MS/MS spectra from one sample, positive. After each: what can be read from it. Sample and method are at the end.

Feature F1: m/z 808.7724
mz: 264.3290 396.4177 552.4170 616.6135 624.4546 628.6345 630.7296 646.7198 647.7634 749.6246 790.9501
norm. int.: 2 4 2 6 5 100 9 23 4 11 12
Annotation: Tentative composition C51H102NO5+. Elutes at 70.8 min.

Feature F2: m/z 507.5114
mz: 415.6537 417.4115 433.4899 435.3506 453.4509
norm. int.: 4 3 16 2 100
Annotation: Tentative composition C34H67O2+. This scan alone may not settle the call. Some main peaks are unassigned, so the spectrum may be mixed. Elutes at 71.6 min.

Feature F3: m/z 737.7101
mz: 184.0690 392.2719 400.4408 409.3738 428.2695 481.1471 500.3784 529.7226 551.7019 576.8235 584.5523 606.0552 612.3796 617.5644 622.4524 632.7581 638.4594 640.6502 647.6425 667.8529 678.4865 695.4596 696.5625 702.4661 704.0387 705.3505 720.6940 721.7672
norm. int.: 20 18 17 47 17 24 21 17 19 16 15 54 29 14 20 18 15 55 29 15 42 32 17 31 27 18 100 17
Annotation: Tentative composition C46H93N2O4+. Another ion of the same compound would help confirm this. Elutes at 71.4 min.

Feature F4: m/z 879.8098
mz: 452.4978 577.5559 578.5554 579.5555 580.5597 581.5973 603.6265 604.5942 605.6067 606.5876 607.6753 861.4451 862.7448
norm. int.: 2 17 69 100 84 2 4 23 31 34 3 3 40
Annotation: Tentative composition C54H107N2O6+. This scan alone may not settle the call. Elutes at 71.5 min.

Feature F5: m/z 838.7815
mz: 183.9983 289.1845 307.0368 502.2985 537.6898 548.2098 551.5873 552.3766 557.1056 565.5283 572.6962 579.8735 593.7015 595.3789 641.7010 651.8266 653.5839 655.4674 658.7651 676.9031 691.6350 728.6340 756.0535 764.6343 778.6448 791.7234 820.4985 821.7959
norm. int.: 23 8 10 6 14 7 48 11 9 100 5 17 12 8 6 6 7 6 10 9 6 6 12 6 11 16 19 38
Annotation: Tentative composition C52H104NO6+. Elutes at 71.9 min.

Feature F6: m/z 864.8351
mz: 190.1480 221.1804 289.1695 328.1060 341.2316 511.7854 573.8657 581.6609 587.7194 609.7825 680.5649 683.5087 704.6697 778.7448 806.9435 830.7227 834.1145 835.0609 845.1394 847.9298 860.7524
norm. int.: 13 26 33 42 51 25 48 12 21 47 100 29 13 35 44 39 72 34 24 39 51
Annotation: Tentative composition C55H110NO5+. This scan alone may not settle the call. Elutes at 71.4 min.

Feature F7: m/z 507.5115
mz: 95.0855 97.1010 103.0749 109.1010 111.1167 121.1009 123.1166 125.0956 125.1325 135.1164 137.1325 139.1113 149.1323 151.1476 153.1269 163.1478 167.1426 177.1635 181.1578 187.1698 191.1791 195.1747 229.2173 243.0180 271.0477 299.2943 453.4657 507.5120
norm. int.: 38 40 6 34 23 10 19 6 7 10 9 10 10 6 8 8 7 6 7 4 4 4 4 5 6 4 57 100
assignment: [C7H11+] [C7H13+] [C5H11O2+] [C8H13+] [C8H15+] [C9H13+] [C9H15+] [C8H13O+] [C9H17+] [C10H15+] [C10H17+] [C9H15O+] [C11H17+] [C11H19+] [C10H17O+] [C12H19+] [C11H19O+] [C13H21+] [C12H21O+] [C11H23O2+] [C14H23+] [C13H23O+] - - - [C19H39O2+] [C30H61O2+ (C4H6 lost)] [C34H67O2+ precursor]
Annotation: Tentative composition C34H67O2+. Confidence 0.52. Elutes at 70.4 min.

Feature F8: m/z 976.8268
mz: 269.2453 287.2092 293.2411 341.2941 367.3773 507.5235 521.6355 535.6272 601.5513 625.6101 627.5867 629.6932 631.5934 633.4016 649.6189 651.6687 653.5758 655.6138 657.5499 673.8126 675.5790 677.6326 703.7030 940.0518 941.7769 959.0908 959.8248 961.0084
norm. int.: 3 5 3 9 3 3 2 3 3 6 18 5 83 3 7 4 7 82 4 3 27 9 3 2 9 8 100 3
assignment: - - - - - - - - - [C40H81O4+] [C46H75+] [C45H89+] - - - - - [C48H79+] - - [C42H77NO5+•] - - - - - [C63H109NO5+•] -
Annotation: Tentative composition C63H110NO6+. Confidence 0.74. Elutes at 71.3 min.

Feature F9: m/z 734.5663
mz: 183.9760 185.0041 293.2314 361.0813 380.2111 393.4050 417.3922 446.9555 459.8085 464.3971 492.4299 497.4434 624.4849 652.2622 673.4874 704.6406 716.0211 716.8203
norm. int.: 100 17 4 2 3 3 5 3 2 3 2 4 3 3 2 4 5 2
assignment: - - - - - - [C25H53O4+] - - - - - - - - - - -
Annotation: Tentative composition C40H81NO8P+. Likely class: Glycerophospholipids. Confidence 0.90. Elutes at 71.8 min.

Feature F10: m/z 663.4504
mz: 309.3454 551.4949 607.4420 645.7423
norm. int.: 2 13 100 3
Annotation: Composition C42H64O4P+; not identified further. This scan alone may not settle the call. Some main peaks are unassigned, so the spectrum may be mixed. Elutes at 70.4 min.

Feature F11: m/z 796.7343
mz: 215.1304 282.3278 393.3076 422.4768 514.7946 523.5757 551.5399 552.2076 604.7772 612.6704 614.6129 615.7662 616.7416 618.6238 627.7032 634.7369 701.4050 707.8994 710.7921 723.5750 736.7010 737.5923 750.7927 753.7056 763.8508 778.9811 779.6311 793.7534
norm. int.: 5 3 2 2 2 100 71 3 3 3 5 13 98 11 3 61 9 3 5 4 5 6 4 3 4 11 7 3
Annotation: Tentative composition C49H98NO6+. Elutes at 70.6 min.

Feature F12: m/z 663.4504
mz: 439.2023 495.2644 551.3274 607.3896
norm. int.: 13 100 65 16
assignment: [C26H32O4P+] [C30H40O4P+ (C12H24 lost)] [C34H48O4P+ (C8H16 lost)] [C38H56O4P+ (C4H8 lost)]
Annotation: Likely Tris(2,4-di-tert-butylphenyl)phosphate, CC(C)(C)c1ccc(OP(=O)(Oc2ccc(C(C)(C)C)cc2C(C)(C)C)Oc2ccc(C(C)(C)C)cc2C(C)(C)C)c(C(C)(C)C)c1 (C42H63O4P, [M+H]+). Confidence 0.80. Elutes at 71.5 min.
Possible structures for C42H63O4P [M+H]+ (probability): Tris(2,4-di-tert-butylphenyl)phosphate, CC(C)(C)c1ccc(OP(=O)(Oc2ccc(C(C)(C)C)cc2C(C)(C)C)Oc2ccc(C(C)(C)C)cc2C(C)(C)C)c(C(C)(C)C)c1: 0.80; tris(3,5-ditert-butylphenyl) phosphate, CC(C)(C)c1cc(OP(=O)(Oc2cc(C(C)(C)C)cc(C(C)(C)C)c2)Oc2cc(C(C)(C)C)cc(C(C)(C)C)c2)cc(C(C)(C)C)c1: 0.04; other: 0.16

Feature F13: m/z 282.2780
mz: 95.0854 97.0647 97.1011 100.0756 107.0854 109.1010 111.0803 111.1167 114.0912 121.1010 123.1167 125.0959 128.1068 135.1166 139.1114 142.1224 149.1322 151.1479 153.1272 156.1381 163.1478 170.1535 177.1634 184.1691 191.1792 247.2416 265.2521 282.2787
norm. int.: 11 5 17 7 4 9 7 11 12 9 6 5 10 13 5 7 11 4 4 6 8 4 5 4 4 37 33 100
assignment: [C7H11+ (C11H25NO lost)] [C6H9O+ (C12H27N lost)] [C7H13+ (C11H23NO lost)] [C5H10NO+ (C13H26 lost)] [C8H11+ (C10H25NO lost)] [C8H13+ (C10H23NO lost)] [C7H11O+ (C11H25N lost)] [C8H15+ (C10H21NO lost)] [C6H12NO+ (C12H24 lost)] [C9H13+ (C9H23NO lost)] [C9H15+ (C9H21NO lost)] [C8H13O+ (C10H23N lost)] [C7H14NO+ (C11H22 lost)] [C10H15+ (C8H21NO lost)] [C9H15O+ (C9H21N lost)] [C8H16NO+ (C10H20 lost)] [C11H17+ (C7H19NO lost)] [C11H19+ (C7H17NO lost)] [C10H17O+ (C8H19N lost)] [C9H18NO+ (C9H18 lost)] - [C10H20NO+ (C8H16 lost)] - [C11H22NO+ (C7H14 lost)] - [C18H31+ (H2O + NH3 lost)] [C18H33O+ (NH3 lost)] [C18H36NO+ precursor]
Annotation: Tentatively the lipid FA 18:1 amide (C18H35NO, [M+H]+). Confidence 0.50. Elutes at 71.8 min.

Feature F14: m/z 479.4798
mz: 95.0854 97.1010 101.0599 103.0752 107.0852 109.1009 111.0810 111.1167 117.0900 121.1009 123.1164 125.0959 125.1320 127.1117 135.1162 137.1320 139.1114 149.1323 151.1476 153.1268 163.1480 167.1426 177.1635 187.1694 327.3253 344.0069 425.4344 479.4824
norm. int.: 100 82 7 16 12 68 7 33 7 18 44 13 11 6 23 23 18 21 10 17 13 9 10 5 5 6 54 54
assignment: [C7H11+] [C7H13+] [C5H9O2+] [C5H11O2+] [C8H11+] [C8H13+] [C7H11O+] [C8H15+] [C6H13O2+] [C9H13+] [C9H15+] [C8H13O+] [C9H17+] [C8H15O+] [C10H15+] [C10H17+] [C9H15O+] [C11H17+] [C11H19+] [C10H17O+] [C12H19+] [C11H19O+] [C13H21+] [C11H23O2+] [C21H43O2+ (C11H20 lost)] - [C28H57O2+ (C4H6 lost)] [C32H63O2+ precursor]
Annotation: Tentative composition C32H63O2+. Confidence 0.58. Elutes at 71.5 min.

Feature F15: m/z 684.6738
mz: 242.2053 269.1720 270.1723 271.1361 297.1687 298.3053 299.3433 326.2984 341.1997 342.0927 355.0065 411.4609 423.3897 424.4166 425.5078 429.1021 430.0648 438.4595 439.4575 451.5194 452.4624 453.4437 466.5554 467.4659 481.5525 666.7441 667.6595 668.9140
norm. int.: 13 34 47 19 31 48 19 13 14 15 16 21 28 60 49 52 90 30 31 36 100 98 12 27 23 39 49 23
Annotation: Likely siloxane background ion. This scan alone may not settle the call. Confidence 0.93. Elutes at 70.9 min.

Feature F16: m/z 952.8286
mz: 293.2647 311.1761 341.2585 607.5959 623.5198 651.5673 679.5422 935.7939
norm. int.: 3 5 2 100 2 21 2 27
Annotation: Tentative composition C61H110NO6+. Some main peaks are unassigned, so the spectrum may be mixed. Elutes at 71.9 min.

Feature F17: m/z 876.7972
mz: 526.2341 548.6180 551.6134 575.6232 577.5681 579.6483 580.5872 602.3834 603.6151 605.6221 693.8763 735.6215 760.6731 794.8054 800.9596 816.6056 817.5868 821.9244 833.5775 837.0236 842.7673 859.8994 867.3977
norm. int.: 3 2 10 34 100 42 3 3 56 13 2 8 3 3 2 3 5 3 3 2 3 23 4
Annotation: Tentative composition C55H106NO6+. Elutes at 71.9 min.

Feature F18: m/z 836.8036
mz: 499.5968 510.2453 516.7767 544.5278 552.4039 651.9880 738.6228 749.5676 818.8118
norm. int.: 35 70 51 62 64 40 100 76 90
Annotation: Tentative composition C53H106NO5+. Elutes at 70.6 min.

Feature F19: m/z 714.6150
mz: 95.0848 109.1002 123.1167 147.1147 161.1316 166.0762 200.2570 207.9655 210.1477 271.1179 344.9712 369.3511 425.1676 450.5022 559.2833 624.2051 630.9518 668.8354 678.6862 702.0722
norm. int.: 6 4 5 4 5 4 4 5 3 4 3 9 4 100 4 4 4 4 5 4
assignment: [C7H11+] [C8H13+] [C9H15+] - [C12H17+] - - - - - - [C27H45+] - [C31H64N+] - - - - - -
Annotation: Tentative composition C49H80NO2+. This scan alone may not settle the call. Confidence 0.70. Elutes at 72.0 min.

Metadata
Organism or sample type: Mus musculus
Acquired on: LTQ Orbitrap Velos
Preparation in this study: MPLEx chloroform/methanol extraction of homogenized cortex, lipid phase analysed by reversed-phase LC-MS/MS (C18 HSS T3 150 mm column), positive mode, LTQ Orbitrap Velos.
Time: 4 days
Method: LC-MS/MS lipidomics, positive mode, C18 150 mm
Strain: C57BL/6J
Material: brain cortex
Treatment: West Nile virus E218A mutant
Extract: MPLEx chloroform/methanol, lipid phase
Data set: Mouse cortex lipidome response to West Nile Virus
